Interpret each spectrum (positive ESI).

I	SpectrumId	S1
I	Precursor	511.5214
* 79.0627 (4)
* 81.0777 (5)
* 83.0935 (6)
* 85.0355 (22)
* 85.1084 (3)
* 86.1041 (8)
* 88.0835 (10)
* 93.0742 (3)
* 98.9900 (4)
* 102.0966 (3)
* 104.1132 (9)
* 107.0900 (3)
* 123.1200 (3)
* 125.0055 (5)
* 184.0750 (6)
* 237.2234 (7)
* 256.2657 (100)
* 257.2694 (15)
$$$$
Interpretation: The ion at 256.2657 would be the monomer if this is a proton-bound dimer. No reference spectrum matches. Candidate ion formulas, none certain: C32H67N2O2+ (27% of fragment height). Retention time: 4.1 min.

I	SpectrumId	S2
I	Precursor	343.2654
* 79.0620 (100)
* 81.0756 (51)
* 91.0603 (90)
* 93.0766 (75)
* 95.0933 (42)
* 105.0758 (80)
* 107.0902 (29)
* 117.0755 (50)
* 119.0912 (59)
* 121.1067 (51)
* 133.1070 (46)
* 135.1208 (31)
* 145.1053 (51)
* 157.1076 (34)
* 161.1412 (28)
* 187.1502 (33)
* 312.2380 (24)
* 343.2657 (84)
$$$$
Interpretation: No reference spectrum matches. Formula: undetermined. Retention time: 4.5 min.

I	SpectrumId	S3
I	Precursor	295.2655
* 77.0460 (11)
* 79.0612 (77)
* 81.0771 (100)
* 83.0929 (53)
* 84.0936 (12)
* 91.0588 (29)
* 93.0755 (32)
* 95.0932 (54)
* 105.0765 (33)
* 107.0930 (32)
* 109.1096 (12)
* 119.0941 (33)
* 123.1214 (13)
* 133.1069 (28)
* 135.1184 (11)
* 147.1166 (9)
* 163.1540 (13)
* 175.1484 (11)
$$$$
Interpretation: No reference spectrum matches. Formula: undetermined. Low-mass fragments fit 135.1184 C10H15+. Retention time: 4.6 min.

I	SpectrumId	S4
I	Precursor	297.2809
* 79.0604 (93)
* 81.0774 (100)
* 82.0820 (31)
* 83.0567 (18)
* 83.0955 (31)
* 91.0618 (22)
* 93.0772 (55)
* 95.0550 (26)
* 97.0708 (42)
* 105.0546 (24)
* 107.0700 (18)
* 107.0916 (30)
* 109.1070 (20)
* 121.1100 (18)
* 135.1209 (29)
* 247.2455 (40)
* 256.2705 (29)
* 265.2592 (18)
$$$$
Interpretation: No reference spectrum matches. Formula: undetermined. Retention time: 4.7 min.

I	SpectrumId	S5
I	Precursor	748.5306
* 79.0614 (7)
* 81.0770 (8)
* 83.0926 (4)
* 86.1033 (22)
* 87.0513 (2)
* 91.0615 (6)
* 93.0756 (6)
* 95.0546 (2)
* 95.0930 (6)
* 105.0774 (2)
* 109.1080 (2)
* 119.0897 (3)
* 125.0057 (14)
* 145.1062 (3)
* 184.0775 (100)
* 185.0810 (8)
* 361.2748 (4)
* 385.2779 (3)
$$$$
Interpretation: Tentative composition C43H75NO7P+. Likely class: Glycerophospholipids. Retention time: 4.8 min.

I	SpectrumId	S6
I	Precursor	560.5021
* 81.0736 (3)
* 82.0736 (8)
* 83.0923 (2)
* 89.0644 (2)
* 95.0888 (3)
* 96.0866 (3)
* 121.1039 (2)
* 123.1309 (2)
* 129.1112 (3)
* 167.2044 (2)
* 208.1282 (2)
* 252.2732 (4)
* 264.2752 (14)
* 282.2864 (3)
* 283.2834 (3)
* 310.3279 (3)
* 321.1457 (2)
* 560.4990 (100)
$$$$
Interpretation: Ion formula C34H67NNaO3+; adduct and structure open. This ion alone may not settle the call. Retention time: 5.2 min.

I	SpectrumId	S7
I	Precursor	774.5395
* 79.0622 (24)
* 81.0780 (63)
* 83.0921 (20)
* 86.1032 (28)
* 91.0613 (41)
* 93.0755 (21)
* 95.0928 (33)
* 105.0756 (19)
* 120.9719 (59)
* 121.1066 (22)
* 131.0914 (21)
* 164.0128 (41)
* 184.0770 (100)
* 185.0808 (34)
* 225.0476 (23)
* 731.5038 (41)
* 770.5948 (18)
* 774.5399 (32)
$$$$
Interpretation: Tentative composition C45H77NO7P+. Likely class: Glycerophospholipids. This scan alone may not settle the call. Retention time: 5.5 min.

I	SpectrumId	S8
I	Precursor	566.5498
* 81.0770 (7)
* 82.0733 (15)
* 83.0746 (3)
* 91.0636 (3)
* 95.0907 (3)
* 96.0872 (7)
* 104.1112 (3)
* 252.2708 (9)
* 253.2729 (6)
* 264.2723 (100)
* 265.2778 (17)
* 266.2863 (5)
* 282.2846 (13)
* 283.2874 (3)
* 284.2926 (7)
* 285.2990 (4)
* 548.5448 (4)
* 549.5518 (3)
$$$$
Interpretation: Ion formula C36H72NO3+; adduct and structure open. This scan alone may not settle the call. Some main peaks are unassigned, so the spectrum may be mixed. Retention time: 5.5 min.

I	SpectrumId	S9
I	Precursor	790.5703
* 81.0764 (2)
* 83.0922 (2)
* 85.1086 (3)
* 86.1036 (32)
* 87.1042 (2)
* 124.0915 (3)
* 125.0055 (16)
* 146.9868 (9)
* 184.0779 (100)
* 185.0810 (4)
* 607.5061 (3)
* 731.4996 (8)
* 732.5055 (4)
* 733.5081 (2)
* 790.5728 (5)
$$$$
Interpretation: Tentative composition C44H82NNaO7P+. Likely class: Glycerophospholipids. Retention time: 6.0 min.

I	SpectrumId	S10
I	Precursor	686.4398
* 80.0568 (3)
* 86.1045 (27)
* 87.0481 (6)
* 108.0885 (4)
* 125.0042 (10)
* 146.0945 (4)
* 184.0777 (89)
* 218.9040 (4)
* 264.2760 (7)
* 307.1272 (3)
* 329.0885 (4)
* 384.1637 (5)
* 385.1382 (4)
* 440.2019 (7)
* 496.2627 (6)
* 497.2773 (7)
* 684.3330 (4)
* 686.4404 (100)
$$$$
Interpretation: Tentative composition C36H65NO9P+. Retention time: 6.1 min.

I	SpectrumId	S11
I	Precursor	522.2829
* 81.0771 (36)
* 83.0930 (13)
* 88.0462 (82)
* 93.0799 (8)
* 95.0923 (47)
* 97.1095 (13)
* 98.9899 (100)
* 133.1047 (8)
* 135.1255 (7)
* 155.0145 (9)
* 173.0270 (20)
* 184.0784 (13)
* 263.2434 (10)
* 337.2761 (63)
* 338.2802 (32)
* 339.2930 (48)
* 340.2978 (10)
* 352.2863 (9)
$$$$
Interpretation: Tentative composition C24H45NO9P+. Some main peaks are unassigned, so the spectrum may be mixed. Retention time: 6.2 min.

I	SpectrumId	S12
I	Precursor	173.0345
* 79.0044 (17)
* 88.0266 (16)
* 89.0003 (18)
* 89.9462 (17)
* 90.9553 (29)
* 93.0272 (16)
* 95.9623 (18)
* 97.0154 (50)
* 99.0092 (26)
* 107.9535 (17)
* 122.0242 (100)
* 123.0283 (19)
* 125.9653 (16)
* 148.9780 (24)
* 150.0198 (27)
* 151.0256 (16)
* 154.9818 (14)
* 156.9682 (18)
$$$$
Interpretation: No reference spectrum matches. Candidate ion formulas, none certain: C9H5N2O2+ (27% of fragment height). Low-mass fragments fit 99.0092 C4H3O3+. Retention time: 6.9 min.

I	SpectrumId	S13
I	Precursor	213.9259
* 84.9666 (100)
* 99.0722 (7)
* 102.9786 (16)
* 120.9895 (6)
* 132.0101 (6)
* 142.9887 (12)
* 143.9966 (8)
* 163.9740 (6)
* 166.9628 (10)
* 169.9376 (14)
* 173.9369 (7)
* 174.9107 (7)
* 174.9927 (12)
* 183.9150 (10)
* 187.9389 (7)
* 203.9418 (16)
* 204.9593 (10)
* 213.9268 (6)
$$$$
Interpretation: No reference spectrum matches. Formula: undetermined. Mass differences fit CH2O to 183.9150, CO2 to 169.9376. Retention time: 6.9 min.

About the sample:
Organism or sample type: Mus musculus
Mass spectrometer: impact
Study design: Mouse ears were infected intradermally with Leishmania major or left uninfected, and tissue from the lesion center and the surrounding edge was collected 8 weeks later. The study asks how infection changes host tissue metabolite profiles, mainly glycerophosphocholines.
Material: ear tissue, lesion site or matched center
Extract: aqueous (50% methanol)
Time: 8 weeks post-infection
Treatment: Leishmania major infection
Title: Leishmania major ear infection Apr 2017
Tags: cutaneous leishmaniasis, ear
MassIVE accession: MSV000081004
